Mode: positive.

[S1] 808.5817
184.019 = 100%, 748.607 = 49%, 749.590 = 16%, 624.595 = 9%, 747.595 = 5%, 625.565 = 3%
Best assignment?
Best ion formula, uncertain: C46H83NO8P+. This ion alone may not settle the call. Much of the strong signal is not assigned to this ion. Retention time: 3213 s.

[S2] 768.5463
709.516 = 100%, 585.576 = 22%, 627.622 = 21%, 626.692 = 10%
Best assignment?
Best ion formula, uncertain: C41H80NNaO8P+. A better scan would help confirm this. (p = 0.73). Retention time: 3219 s.

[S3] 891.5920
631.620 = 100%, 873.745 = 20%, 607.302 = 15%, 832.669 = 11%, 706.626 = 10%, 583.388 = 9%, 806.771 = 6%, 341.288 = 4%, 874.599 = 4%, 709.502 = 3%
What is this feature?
Best ion formula, uncertain: C47H88O13P+. This ion alone may not settle the call. (p = 0.59). Retention time: 3221 s.
Peaks:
- 631.620 = C46H79+

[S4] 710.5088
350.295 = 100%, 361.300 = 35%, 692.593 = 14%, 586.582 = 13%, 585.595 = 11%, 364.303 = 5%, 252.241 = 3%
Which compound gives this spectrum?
Ion formula C40H73NO7P+; adduct and structure open. Class: Glycerophospholipids. A better scan would help confirm this. (p = 0.98). Retention time: 3222 s.

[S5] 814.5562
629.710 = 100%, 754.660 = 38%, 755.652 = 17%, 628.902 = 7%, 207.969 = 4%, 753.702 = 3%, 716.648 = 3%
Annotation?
Best ion formula, uncertain: C44H81NO10P+. A better scan would help confirm this. Much of the strong signal is not assigned to this ion. Retention time: 3226 s.

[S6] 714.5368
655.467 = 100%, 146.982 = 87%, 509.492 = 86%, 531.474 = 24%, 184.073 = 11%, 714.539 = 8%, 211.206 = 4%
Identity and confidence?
Likely the lipid PC O-30:0 (C38H78NO7P, [M+Na]+). (p = 0.89). Retention time: 3226 s.
Peaks:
- 714.539 = C38H78NNaO7P+ (precursor)
- 655.467 = C35H69NaO7P+ (loss of C3H9N)
- 531.474 = C33H64NaO3+
- 509.492 = C33H65O3+
- 146.982 = C2H5NaO4P+

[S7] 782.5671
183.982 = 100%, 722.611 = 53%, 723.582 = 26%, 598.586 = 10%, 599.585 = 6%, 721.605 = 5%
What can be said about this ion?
Best ion formula, uncertain: C44H81NO8P+. Much of the strong signal is not assigned to this ion. Retention time: 3242 s.

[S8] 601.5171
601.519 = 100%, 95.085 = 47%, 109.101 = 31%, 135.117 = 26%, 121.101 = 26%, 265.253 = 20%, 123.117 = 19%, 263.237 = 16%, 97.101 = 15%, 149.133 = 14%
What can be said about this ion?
Ion C39H69O4+, likely [M+H-H2O]+ of C39H70O5; structure open. (p = 0.84). Retention time: 3250 s.
Peaks:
- 601.519 = C39H69O4+ (precursor)
- 265.253 = C18H33O+
- 263.237 = C18H31O+
- 149.133 = C11H17+
- 135.117 = C10H15+
- 123.117 = C9H15+
- 121.101 = C9H13+
- 109.101 = C8H13+
- 97.101 = C7H13+
- 95.085 = C7H11+

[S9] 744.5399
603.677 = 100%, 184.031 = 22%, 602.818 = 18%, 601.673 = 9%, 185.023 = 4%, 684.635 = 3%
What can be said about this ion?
Best ion formula, uncertain: C41H77NO8P+. What was isolated is the M+2 isotope of that ion. Retention time: 3252 s.

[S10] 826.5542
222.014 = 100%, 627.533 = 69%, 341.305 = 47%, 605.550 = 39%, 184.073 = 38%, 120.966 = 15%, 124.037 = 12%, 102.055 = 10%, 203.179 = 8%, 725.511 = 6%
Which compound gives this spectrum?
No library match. No formula scored well. Small ions: 102.055 C4H8NO2+. Retention time: 3253 s.

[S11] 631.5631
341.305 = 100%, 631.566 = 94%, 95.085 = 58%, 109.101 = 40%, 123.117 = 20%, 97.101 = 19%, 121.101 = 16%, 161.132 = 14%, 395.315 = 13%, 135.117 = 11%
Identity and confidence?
Ion C41H75O4+, likely [M+H-H2O]+ of C41H76O5; structure open. (p = 0.91). Retention time: 3256 s.
Peaks:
- 631.566 = C41H75O4+ (precursor)
- 395.315 = C24H43O4+
- 341.305 = C21H41O3+
- 161.132 = C12H17+
- 135.117 = C10H15+
- 123.117 = C9H15+
- 121.101 = C9H13+
- 109.101 = C8H13+
- 97.101 = C7H13+
- 95.085 = C7H11+

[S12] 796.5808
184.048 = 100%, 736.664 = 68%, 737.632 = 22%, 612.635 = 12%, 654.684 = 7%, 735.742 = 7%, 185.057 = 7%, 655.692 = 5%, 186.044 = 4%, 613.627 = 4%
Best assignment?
Best ion formula, uncertain: C45H83NO8P+. A better scan would help confirm this. Much of the strong signal is not assigned to this ion. Retention time: 3260 s.

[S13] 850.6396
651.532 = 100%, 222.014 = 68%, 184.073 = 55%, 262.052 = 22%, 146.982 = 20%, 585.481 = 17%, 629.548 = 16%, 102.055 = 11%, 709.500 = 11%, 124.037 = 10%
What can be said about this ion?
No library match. No formula scored well. Small ions: 102.055 C4H8NO2+. Retention time: 3261 s.

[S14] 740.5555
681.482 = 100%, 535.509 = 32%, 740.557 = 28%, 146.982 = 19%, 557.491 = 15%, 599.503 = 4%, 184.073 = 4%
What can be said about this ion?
A weak lead: PC O-32:1, C40H80NO7P, [M+Na]+. (p = 0.55). Retention time: 3262 s.
Peaks:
- 740.557 = C40H80NNaO7P+ (precursor)
- 681.482 = C37H71NaO7P+ (loss of C3H9N)
- 535.509 = C35H67O3+
- 146.982 = C2H5NaO4P+

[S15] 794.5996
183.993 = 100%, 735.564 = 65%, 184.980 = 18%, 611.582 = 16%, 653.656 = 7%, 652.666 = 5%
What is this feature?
Best ion formula, uncertain: C46H85NO7P+. A better scan would help confirm this. Retention time: 3265 s.

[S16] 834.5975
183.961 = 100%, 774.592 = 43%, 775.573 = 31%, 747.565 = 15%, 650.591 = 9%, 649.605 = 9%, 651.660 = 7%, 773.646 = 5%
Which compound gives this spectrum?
Best ion formula, uncertain: C48H85NO8P+. Much of the strong signal is not assigned to this ion. Retention time: 3267 s.

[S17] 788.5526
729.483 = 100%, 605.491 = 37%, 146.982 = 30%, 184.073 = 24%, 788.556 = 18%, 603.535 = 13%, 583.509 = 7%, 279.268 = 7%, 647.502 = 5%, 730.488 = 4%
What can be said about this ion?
Likely the lipid PC O-36:5 (C44H80NO7P, [M+Na]+). (p = 0.89). Retention time: 3268 s.
Peaks:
- 788.556 = C44H80NNaO7P+ (precursor)
- 729.483 = C41H71NaO7P+ (loss of C3H9N)
- 603.535 = C39H71O4+
- 583.509 = C39H67O3+
- 279.268 = C19H35O+
- 146.982 = C2H5NaO4P+

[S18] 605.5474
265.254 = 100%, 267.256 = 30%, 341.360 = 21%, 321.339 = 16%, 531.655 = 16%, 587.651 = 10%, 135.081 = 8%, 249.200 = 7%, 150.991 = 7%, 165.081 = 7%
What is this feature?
Best ion formula, uncertain: C39H73O4+. Retention time: 3271 s.

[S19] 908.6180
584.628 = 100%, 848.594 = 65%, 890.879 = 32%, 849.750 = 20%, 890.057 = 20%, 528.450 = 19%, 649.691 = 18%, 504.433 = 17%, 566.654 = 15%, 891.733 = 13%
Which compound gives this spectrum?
Best ion formula, uncertain: C47H91NO13P+. A better scan would help confirm this. Retention time: 3272 s.

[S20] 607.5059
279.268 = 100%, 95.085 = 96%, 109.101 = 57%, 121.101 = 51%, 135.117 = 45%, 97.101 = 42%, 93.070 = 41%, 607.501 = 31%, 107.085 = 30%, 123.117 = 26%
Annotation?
Best ion formula, uncertain: C41H67O3+. Retention time: 3274 s.
Peaks:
- 607.501 = C41H67O3+ (precursor)
- 279.268 = C19H35O+
- 135.117 = C10H15+
- 123.117 = C9H15+
- 121.101 = C9H13+
- 109.101 = C8H13+
- 107.085 = C8H11+
- 97.101 = C7H13+
- 95.085 = C7H11+
- 93.070 = C7H9+

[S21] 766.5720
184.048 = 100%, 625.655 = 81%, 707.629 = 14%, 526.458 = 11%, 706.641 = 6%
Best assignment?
Best ion formula, uncertain: C44H81NO7P+. Retention time: 3281 s.

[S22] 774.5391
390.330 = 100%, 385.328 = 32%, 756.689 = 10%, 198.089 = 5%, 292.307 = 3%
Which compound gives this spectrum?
Ion formula C45H77NO7P+; adduct and structure open. A better scan would help confirm this. (p = 0.96). Retention time: 3307 s.
Peaks:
- 198.089 = C6H17NO4P+

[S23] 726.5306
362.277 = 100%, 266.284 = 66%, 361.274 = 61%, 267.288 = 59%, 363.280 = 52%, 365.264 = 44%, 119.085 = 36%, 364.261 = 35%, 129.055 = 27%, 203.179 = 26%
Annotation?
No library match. No formula scored well. Small ions: 129.055 C6H9O3+, 119.085 C9H11+. Retention time: 3312 s.

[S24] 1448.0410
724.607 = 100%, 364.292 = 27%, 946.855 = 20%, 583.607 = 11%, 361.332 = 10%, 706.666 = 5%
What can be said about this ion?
Ion formula C82H149N2O14P2+; adduct and structure open. This ion alone may not settle the call. Much of the strong signal is not assigned to this ion. Retention time: 3314 s.

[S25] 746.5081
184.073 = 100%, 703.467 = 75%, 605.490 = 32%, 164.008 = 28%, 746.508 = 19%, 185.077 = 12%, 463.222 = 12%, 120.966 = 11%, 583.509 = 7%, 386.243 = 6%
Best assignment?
Best ion formula, uncertain: C41H74NNaO7P+. Class: Glycerophospholipids. A better scan would help confirm this. (p = 0.71). Retention time: 3319 s.
Peaks:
- 746.508 = C41H74NNaO7P+ (precursor)
- 703.467 = C39H69NaO7P+ (loss of C2H5N)
- 583.509 = C39H67O3+
- 463.222 = C23H37NaO6P+
- 386.243 = C18H38NNaO4P+
- 164.008 = C2H8NNaO4P+

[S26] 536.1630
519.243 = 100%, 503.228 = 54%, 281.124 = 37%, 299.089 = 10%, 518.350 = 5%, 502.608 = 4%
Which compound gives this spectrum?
Likely siloxane background ion. A better scan would help confirm this. (p = 0.93). Retention time: 3329 s.

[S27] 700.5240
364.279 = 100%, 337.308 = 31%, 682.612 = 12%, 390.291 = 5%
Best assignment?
Ion formula C39H75NO7P+; adduct and structure open. A better scan would help confirm this. Retention time: 3329 s.

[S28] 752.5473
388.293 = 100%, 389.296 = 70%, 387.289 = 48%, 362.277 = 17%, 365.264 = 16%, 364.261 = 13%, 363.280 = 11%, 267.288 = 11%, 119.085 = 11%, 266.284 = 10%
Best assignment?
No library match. No formula scored well. Small ions: 119.085 C9H11+. Retention time: 3330 s.

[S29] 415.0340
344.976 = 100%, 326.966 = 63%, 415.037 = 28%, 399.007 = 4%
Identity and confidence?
Likely inorganic or metal-containing ion. (p = 0.80). Retention time: 3334 s.

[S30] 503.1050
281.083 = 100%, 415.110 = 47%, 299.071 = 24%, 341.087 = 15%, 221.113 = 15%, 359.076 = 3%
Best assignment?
Likely siloxane background ion. A better scan would help confirm this. (p = 0.93). Retention time: 3335 s.

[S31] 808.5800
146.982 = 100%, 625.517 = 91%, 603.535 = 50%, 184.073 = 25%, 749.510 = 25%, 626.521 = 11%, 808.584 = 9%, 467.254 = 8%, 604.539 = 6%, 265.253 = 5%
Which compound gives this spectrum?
Ion formula C44H84NNaO8P+; adduct and structure open. (p = 0.95). Retention time: 3335 s.
Peaks:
- 808.584 = C44H84NNaO8P+ (precursor)
- 749.510 = C41H75NaO8P+ (loss of C3H9N)
- 603.535 = C39H71O4+
- 467.254 = C23H41NaO6P+
- 265.253 = C18H33O+
- 146.982 = C2H5NaO4P+

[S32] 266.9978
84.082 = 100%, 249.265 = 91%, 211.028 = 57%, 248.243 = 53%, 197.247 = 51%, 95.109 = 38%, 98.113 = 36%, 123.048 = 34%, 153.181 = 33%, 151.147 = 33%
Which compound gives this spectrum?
Likely inorganic or metal-containing ion. A better scan would help confirm this. (p = 0.78). Retention time: 3338 s.

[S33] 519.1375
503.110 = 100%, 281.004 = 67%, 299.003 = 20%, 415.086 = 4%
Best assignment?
Likely siloxane background ion. A better scan would help confirm this. (p = 0.93). Retention time: 3341 s.

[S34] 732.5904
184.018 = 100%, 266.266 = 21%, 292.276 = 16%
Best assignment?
Best ion formula, uncertain: C41H83NO7P+. A better scan would help confirm this. Much of the strong signal is not assigned to this ion. Retention time: 3342 s.

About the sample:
Organism: Homo sapiens
Mass spectrometer: LTQ Orbitrap Velos
Study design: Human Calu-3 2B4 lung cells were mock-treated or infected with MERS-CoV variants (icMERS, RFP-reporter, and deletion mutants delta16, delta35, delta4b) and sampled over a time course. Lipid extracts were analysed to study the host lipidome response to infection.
Time: 0 hours
Treatment: MERS-CoV delta4b mutant infection
Method: lipidomics, positive mode
Material: Calu-3 2B4 cells
Data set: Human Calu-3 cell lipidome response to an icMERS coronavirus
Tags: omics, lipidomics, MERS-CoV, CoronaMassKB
